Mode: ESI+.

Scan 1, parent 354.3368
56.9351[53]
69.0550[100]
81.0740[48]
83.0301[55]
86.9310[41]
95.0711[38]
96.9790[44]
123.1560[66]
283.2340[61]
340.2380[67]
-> Best ion formula, uncertain: C22H44NO2+. Some main peaks are unassigned, so the spectrum may be mixed. Elutes at 1025 s.

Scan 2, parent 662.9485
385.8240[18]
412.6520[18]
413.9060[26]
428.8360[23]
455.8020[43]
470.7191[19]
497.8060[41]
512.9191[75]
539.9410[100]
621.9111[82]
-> Likely inorganic or metal-containing ion. Estimated probability 0.65. Elutes at 1025 s.

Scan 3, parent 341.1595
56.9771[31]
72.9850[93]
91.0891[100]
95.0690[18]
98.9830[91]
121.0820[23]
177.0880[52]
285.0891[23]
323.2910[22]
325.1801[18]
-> Best ion formula, uncertain: C17H25O7+. Another ion of the same compound would help confirm this. Some main peaks are unassigned, so the spectrum may be mixed. Elutes at 1025 s.

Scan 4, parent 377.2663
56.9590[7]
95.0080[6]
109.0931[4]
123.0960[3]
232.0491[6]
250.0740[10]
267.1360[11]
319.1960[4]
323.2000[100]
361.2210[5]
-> Best ion formula, uncertain: C21H38NaO4+. Another ion of the same compound would help confirm this. Some main peaks are unassigned, so the spectrum may be mixed. Elutes at 1025 s.

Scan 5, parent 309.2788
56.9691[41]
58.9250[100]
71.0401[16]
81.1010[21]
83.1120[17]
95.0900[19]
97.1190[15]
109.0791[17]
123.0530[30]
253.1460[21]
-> Best ion formula, uncertain: C20H37O2+. Elutes at 1025 s.

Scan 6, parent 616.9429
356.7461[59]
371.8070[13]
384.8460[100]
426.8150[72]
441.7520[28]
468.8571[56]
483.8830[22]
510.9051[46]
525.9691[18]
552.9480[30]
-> Likely inorganic or metal-containing ion. Estimated probability 0.65. Elutes at 1025 s.

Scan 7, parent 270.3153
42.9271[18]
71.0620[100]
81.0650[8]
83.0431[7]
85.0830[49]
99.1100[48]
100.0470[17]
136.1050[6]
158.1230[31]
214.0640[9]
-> Best ion formula, uncertain: C18H40N+. Some main peaks are unassigned, so the spectrum may be mixed. Elutes at 1025 s.

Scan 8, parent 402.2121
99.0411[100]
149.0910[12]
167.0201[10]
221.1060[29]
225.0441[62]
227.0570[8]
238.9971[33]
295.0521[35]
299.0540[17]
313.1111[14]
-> Likely siloxane background ion. A better scan would help confirm this. Estimated probability 0.93. Elutes at 1026 s.

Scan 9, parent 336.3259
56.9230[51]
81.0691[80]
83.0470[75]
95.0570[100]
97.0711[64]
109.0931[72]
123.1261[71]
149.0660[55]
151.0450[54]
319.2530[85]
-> Not annotated. Elutes at 1026 s.

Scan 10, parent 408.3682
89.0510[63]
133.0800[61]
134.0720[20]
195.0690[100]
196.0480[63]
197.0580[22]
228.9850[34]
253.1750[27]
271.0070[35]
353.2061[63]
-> The ion is C22H50NO5+. A better scan would help confirm this. Some main peaks are unassigned, so the spectrum may be mixed. Elutes at 1026 s.

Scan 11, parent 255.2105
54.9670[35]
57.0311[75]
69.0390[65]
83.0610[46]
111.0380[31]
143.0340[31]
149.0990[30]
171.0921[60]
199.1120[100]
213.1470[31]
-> No annotation. Elutes at 1026 s.

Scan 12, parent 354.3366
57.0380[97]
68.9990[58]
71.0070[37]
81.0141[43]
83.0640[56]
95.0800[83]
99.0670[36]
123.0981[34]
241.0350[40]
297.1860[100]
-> Best ion formula, uncertain: C22H44NO2+. Some main peaks are unassigned, so the spectrum may be mixed. Elutes at 1026 s.

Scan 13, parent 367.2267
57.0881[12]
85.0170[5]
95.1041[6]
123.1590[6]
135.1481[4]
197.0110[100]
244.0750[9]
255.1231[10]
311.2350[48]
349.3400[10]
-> Best ion formula, uncertain: C24H31O3+. Elutes at 1027 s.

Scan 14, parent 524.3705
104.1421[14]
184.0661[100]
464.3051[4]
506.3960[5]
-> Best ion formula, uncertain: C26H55NO7P+. Another ion of the same compound would help confirm this. Elutes at 1027 s.

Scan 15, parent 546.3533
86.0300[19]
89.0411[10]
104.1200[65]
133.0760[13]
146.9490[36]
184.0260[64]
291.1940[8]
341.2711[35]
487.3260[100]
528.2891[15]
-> The ion is C26H54NNaO7P+. A better scan would help confirm this. Elutes at 1027 s.

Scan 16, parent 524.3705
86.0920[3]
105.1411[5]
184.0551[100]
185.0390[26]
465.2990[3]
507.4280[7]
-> The ion is C26H55NO7P+. A better scan would help confirm this. Some main peaks are unassigned, so the spectrum may be mixed. Elutes at 1028 s.

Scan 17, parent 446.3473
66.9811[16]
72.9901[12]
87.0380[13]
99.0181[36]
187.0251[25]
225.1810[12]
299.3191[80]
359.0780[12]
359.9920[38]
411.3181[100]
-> Best ion formula, uncertain: C24H48NO6+. Another ion of the same compound would help confirm this. Some main peaks are unassigned, so the spectrum may be mixed. Elutes at 1028 s.

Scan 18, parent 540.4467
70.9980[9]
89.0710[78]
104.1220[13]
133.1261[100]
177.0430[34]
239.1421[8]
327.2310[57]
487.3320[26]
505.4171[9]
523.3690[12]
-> The ion is C28H62NO8+. A better scan would help confirm this. Some main peaks are unassigned, so the spectrum may be mixed. Elutes at 1028 s.

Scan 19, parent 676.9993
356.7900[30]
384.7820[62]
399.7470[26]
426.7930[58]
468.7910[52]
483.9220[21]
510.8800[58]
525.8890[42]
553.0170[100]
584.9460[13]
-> Likely inorganic or metal-containing ion. Estimated probability 0.65. Elutes at 1028 s.

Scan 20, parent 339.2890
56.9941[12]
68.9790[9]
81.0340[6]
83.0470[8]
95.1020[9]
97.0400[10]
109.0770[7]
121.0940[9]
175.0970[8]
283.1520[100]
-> The ion is C21H39O3+. A better scan would help confirm this. Some main peaks are unassigned, so the spectrum may be mixed. Elutes at 1028 s.

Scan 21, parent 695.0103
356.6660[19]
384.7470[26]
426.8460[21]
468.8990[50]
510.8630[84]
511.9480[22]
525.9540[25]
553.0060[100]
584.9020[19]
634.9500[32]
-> Likely inorganic or metal-containing ion. Estimated probability 0.65. Elutes at 1029 s.

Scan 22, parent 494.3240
85.0541[5]
102.0921[4]
123.1560[4]
184.0161[100] (C7H7NO3P+)
202.1490[6]
240.0060[8]
285.1530[4]
421.1930[4]
438.3080[4]
476.2320[16]
-> Best ion formula, uncertain: C24H49NO7P+. Estimated probability 0.57. Elutes at 1029 s.

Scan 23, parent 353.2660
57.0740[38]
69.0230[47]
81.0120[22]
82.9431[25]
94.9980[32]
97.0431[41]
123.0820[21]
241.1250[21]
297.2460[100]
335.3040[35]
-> No confident match or formula. Elutes at 1029 s.

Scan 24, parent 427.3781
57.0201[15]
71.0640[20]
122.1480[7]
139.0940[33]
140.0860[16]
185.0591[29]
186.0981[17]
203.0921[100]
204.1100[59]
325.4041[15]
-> The ion is C26H51O4+. A better scan would help confirm this. Some main peaks are unassigned, so the spectrum may be mixed. Elutes at 1029 s.

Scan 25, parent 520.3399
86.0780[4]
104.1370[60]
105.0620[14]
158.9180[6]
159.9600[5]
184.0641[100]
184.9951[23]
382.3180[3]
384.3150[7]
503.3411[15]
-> Best ion formula, uncertain: C26H51NO7P+. Elutes at 1029 s.

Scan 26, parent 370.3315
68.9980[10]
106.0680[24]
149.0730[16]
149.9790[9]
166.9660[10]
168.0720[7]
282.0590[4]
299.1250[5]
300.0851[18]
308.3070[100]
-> Best ion formula, uncertain: C22H44NO3+. Estimated probability 0.82. Elutes at 1029 s.

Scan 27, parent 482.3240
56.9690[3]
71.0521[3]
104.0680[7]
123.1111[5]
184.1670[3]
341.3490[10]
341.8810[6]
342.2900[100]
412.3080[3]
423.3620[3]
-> Best ion formula, uncertain: C23H49NO7P+. Another ion of the same compound would help confirm this. Estimated probability 0.58. Elutes at 1029 s.

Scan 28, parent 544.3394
86.0910[12]
104.1261[93]
146.8890[5]
184.0390[100] (C11H6NO2+)
285.0650[5]
339.2111[4]
397.3690[9]
411.3281[8]
485.2650[58] (C25H42O7P+ (C3H9N lost))
526.3300[16]
-> A weak lead: LPC 20:4, C28H50NO7P, [M+H]+. A better scan would help confirm this. Estimated probability 0.58. Elutes at 1029 s.

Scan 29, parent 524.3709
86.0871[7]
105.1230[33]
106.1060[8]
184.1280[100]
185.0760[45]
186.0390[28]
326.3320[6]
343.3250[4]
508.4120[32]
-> The ion is C26H55NO7P+. A better scan would help confirm this. Some main peaks are unassigned, so the spectrum may be mixed. Elutes at 1029 s.

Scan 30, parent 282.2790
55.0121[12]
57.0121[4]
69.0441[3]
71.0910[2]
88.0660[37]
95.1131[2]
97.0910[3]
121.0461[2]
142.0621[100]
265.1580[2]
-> Best ion formula, uncertain: C18H36NO+. Some main peaks are unassigned, so the spectrum may be mixed. Elutes at 1030 s.

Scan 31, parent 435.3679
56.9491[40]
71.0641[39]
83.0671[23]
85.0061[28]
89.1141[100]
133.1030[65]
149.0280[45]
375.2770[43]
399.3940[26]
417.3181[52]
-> The ion is C24H51O6+. A better scan would help confirm this. Some main peaks are unassigned, so the spectrum may be mixed. Elutes at 1030 s.

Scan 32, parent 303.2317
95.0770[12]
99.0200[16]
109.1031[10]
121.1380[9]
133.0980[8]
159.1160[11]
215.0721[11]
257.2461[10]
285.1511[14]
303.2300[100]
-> Best ion formula, uncertain: C20H31O2+. Elutes at 1030 s.

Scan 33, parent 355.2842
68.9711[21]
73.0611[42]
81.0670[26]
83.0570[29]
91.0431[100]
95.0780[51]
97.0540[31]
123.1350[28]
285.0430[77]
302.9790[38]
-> Best ion formula, uncertain: C21H39O4+. Some main peaks are unassigned, so the spectrum may be mixed. Elutes at 1030 s.

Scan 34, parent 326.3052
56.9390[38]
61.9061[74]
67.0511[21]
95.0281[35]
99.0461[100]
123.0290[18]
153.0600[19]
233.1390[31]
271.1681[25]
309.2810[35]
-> The ion is C20H40NO2+. Some main peaks are unassigned, so the spectrum may be mixed. Elutes at 1030 s.

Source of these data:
Source: Homo sapiens
Mass spectrometer: Orbitrap Eclipse
Preparation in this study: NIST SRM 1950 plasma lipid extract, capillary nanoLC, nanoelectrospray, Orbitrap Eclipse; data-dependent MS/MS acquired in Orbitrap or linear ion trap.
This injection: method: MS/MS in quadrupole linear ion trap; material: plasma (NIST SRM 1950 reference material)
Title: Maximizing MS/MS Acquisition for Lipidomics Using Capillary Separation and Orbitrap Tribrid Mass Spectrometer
Keywords: lipidomics, nanoLC, tribrid instrument
